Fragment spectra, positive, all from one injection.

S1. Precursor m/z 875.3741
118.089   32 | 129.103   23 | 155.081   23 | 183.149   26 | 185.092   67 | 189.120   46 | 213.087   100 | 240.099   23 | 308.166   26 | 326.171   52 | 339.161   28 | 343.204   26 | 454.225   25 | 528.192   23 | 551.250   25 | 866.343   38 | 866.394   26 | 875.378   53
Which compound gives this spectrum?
Low-mass fragments fit 129.103 C6H13N2O+. RT 198 s.

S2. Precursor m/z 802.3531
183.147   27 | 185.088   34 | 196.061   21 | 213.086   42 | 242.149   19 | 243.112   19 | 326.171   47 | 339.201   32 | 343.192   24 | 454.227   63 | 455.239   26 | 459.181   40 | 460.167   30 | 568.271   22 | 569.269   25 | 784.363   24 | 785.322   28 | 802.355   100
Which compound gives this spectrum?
Mass differences fit NH3 to 785.322. RT 60 s.

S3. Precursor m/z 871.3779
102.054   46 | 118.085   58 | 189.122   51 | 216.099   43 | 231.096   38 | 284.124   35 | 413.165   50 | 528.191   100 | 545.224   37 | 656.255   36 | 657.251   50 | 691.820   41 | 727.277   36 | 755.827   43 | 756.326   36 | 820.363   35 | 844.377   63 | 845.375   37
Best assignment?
Low-mass fragments fit 118.085 C5H12NO2+, 102.054 C4H8NO2+. RT 184 s.

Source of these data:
Source: Mus musculus
Mass spectrometer: maXis
Preparation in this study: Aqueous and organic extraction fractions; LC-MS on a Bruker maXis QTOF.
Run details: extract: aqueous
Data set: Mouse dataset
MassIVE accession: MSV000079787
